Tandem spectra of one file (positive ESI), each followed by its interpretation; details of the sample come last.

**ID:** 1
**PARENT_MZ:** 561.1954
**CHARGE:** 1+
69.969;2
82.914;3
333.661;4
366.130;14
531.186;14 [C25H32NaO11+ (CH2O lost)]
561.194;100 [C26H34NaO12+ (precursor)]
END
Tentative composition C26H34NaO12+. It comes off at 4.5 min.

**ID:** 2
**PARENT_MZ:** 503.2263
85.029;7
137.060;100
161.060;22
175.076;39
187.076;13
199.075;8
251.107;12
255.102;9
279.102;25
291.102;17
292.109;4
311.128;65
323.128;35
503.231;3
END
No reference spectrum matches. Tentative formulas, best first: C27H35O9+, score 0.48. Low-mass fragments fit 85.029 C4H5O2+. It comes off at 4.4 min.

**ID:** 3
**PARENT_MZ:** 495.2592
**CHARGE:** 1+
85.029;11 [C4H5O2+]
95.086;9 [C7H11+]
109.102;18 [C8H13+]
165.091;5 [C10H13O2+]
205.086;6 [C12H13O3+]
205.122;4 [C13H17O2+]
219.102;35 [C13H15O3+]
255.139;15 [C17H19O2+]
273.149;21 [C17H21O3+]
287.202;15 [C19H27O2+]
297.186;22 [C20H25O2+ (C6H14O7 lost)]
315.196;100 [C20H27O3+ (C6H12O6 lost)]
477.249;79 [C26H37O8+ (H2O lost)]
495.257;14 [C26H39O9+ (precursor)]
END
C26H39O9+; most likely C26H38O9 as [M+H]+. No structure assigned. It comes off at 4.2 min.

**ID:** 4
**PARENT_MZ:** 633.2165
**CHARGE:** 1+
270.958;8 [C5H3O13+]
367.153;16
385.163;20
571.214;39 [C28H36NaO11+ (CH2O3 lost)]
575.841;8
615.204;100 [C29H36NaO13+ (H2O lost)]
633.218;16 [C29H38NaO14+ (precursor)]
END
C29H38NaO14+; most likely C29H38O14 as [M+Na]+. No structure assigned. It comes off at 4.6 min.

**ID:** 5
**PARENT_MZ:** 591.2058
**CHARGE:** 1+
67.049;2
70.044;2
82.916;3
163.033;2
175.038;3 [C8H8NaO3+]
219.064;4 [C10H12NaO4+]
232.071;18 [C11H13NaO4+•]
333.650;3
351.106;14 [C15H20NaO8+]
363.101;3
365.122;13
381.116;3 [C16H22NaO9+]
429.154;14 [C21H26NaO8+ (C6H10O5 lost)]
591.205;100 [C27H36NaO13+ (precursor)]
END
[M+Na]+ of C27H36O13; a weak lead is Citrusin B, COc1cc(C(O)C(CO)Oc2c(OC)cc(C=CCO)cc2OC)ccc1OC1OC(CO)C(O)C(O)C1O or something close to it. Likely class: Lignan glycosides. It comes off at 4.1 min.
Possible structures for C27H36O13 [M+Na]+ (probability): 0.60 Citrusin B, COc1cc(C(O)C(CO)Oc2c(OC)cc(C=CCO)cc2OC)ccc1OC1OC(CO)C(O)C(O)C1O; 0.40 other

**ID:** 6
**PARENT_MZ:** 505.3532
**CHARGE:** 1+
119.086;29 [C9H11+]
159.117;27 [C12H15+]
173.133;33 [C13H17+]
175.148;25 [C13H19+]
177.164;30 [C13H21+]
187.148;100 [C14H19+]
189.164;42 [C14H21+]
199.148;37 [C15H19+]
201.164;58 [C15H21+]
203.179;27 [C15H23+]
205.159;78 [C14H21O+]
405.315;27 [C29H41O+ (CH8O5 lost)]
423.325;22 [C29H43O2+ (CH6O4 lost)]
451.321;95 [C30H43O3+ (3 H2O lost)]
END
[M+H]+ of C30H48O6; a weak lead is Arjungenin, CC1(C)CCC2(C(=O)O)CCC3(C)C(=CCC4C5(C)CC(O)C(O)C(C)(CO)C5CCC43C)C2C1O or something close to it. Likely class: Prenol lipids. It comes off at 4.6 min.
Possible structures for C30H48O6 [M+H]+ (probability): 0.15 Myrianthic acid, CC1CCC2(C(=O)O)CCC3(C)C(=CCC4C5(C)CC(O)C(O)C(C)(CO)C5CCC43C)C2C1(C)O; 0.10 Arjungenin, CC1(C)CCC2(C(=O)O)CCC3(C)C(=CCC4C5(C)CC(O)C(O)C(C)(CO)C5CCC43C)C2C1O; 0.04 1,2,3,19-Tetrahydroxyurs-12-en-28-oic acid, CC1CCC2(C(=O)O)CCC3(C)C(=CCC4C5(C)C(O)C(O)C(O)C(C)(C)C5CCC43C)C2C1(C)O; 0.71 other

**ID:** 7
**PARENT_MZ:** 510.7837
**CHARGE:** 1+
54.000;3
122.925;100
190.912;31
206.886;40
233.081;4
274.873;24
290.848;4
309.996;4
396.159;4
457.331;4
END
Likely inorganic or metal-containing ion. It comes off at 1.8 min.

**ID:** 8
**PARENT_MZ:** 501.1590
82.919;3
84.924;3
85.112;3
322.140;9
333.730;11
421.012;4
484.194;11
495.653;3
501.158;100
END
Tentative composition C22H29O13+. A better scan would help confirm this. It comes off at 1.9 min.

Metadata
Species: Harpagophytum procumbens
Acquired on: Orbitrap Fusion
Material: leaf
Setting: botanical garden, adult live plants
Data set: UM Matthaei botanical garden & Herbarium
Keywords: Plant peptides
Accession: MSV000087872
